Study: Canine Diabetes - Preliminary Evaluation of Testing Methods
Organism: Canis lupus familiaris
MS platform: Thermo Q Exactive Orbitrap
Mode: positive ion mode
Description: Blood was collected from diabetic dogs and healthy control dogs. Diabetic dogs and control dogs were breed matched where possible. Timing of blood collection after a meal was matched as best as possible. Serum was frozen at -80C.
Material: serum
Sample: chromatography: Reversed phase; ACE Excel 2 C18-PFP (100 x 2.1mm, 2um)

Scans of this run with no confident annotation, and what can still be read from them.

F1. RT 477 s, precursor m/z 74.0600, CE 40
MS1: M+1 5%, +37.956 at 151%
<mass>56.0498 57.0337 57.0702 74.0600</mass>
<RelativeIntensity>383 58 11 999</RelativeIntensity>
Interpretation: [M+H]+ of C3H7NO; best candidate, uncertain: Aminoacetone, CC(=O)CN. Estimated probability 0.52.
Annotated peaks: m/z 56.0498 C3H6N+ (loss of H2O); m/z 57.0337 C3H5O+ (loss of NH3); m/z 74.0600 C3H8NO+ (precursor)
Possible structures for C3H7NO [M+H]+ (probability): 0.52 Aminoacetone, CC(=O)CN; 0.48 something else

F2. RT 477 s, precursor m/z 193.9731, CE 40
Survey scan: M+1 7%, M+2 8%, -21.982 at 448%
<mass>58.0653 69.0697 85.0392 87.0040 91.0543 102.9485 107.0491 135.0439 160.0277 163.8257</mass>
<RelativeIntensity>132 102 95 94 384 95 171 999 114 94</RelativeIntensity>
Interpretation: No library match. No formula scored well.

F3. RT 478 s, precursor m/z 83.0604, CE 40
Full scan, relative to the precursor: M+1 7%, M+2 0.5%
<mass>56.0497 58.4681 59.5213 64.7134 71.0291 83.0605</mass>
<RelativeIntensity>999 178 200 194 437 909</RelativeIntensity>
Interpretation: [M+H]+ of C4H6N2; best candidate, uncertain: Fomepizole, Cc1cn[nH]c1.

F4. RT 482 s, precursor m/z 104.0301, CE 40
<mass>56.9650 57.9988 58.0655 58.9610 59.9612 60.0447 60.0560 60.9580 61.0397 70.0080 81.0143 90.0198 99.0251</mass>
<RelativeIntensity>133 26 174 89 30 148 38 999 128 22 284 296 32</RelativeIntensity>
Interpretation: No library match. No formula scored well.

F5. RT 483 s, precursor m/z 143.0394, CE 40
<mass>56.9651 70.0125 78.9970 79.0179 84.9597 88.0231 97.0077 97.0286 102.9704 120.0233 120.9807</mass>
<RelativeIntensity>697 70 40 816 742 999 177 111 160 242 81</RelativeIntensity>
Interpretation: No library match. No formula scored well.

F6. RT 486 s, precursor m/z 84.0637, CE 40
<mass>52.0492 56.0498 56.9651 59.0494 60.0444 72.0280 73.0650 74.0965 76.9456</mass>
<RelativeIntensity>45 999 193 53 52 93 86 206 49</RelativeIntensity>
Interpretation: The ion is C4H7N2+. What was isolated is the M+1 isotope of that ion. Estimated probability 0.95. The spectrum may be mixed.

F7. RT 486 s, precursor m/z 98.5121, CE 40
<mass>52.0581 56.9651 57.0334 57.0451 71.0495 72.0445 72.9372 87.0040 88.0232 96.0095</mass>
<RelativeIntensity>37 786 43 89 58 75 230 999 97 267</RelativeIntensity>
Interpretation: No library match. No formula scored well.

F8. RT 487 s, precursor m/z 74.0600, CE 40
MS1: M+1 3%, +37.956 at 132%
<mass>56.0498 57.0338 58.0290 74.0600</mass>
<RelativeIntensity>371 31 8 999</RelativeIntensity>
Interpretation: C3H8NO+; most likely C3H7NO as [M+H]+. No structure assigned. Estimated probability 0.95.
Annotated peaks: m/z 56.0498 C3H6N+ (loss of H2O); m/z 57.0338 C3H5O+ (loss of NH3); m/z 74.0600 C3H8NO+ (precursor)
Possible structures for C3H7NO [M+H]+ (probability): 0.24 Aminoacetone, CC(=O)CN; 0.06 Acetone oxime, CC(C)=NO; 0.03 N-Methylacetamide, CNC(C)=O; 0.03 3-Aminopropanal, NCCC=O; 0.64 something else

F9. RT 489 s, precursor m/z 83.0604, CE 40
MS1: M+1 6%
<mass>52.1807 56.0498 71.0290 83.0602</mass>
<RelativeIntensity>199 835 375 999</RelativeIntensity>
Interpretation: [M+H]+ of C4H6N2; best candidate, uncertain: Fomepizole, Cc1cn[nH]c1. Class: Azoles. Estimated probability 0.67.
Annotated peaks: m/z 56.0498 C3H6N+ (loss of HCN); m/z 83.0602 C4H7N2+ (precursor)
Possible structures for C4H6N2 [M+H]+ (probability): 0.67 Fomepizole, Cc1cn[nH]c1; 0.04 4-methylimidazole, Cc1cnc[nH]1; 0.03 1-Methylimidazole, Cn1ccnc1; 0.26 something else

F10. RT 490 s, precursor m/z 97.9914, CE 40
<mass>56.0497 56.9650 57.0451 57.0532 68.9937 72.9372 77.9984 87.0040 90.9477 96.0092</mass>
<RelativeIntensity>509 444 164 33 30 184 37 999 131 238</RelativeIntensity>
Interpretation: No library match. No formula scored well. The spectrum may be mixed.

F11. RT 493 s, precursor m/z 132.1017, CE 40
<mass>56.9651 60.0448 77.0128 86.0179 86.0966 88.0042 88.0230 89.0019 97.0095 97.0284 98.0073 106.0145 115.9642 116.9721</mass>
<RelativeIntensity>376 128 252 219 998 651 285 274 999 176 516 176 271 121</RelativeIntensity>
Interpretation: C6H14NO2+; most likely C6H13NO2 as [M+H]+. No structure assigned. Some main peaks are unassigned, so the spectrum may be mixed. The spectrum may be mixed.

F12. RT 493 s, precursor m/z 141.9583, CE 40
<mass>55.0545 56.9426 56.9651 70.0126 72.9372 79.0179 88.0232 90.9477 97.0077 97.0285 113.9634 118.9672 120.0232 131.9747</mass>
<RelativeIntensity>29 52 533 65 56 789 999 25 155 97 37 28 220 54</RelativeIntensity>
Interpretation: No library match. No formula scored well.

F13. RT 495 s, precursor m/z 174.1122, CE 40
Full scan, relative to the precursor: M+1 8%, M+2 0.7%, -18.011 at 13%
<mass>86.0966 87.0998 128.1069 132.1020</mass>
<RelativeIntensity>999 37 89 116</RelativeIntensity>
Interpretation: Tentatively N-acetyl-l-leucine, CC(=O)NC(CC(C)C)C(=O)O or a related isomer (C8H15NO3, [M+H]+). Class: Carboxylic acids and derivatives. Estimated probability 0.63.
Annotated peaks: m/z 86.0966 C5H12N+ (loss of C3H4O3); m/z 128.1069 C7H14NO+ (loss of CH2O2); m/z 132.1020 C6H14NO2+ (loss of C2H2O)
Possible structures for C8H15NO3 [M+H]+ (probability): 0.63 N-acetyl-l-leucine, CC(=O)NC(CC(C)C)C(=O)O; 0.06 N-Acetyl-allo-isoleucine, CCC(C)C(NC(C)=O)C(=O)O; 0.06 N-acetyl-d-norleucine, CCCCC(NC(C)=O)C(=O)O; 0.25 something else

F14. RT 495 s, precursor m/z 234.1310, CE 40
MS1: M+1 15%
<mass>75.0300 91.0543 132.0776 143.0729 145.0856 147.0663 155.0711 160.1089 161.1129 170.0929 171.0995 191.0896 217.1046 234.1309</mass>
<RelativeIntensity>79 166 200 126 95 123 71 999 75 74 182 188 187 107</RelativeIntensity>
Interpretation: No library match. No formula scored well. Losses from the precursor: NH3 to 217.1046.

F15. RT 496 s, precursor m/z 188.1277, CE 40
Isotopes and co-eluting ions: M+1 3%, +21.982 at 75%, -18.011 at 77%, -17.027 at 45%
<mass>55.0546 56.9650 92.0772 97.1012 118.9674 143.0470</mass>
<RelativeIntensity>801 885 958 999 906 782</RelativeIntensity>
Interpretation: Ion formula probably C9H18NO3+. Some main peaks are unassigned, so the spectrum may be mixed.
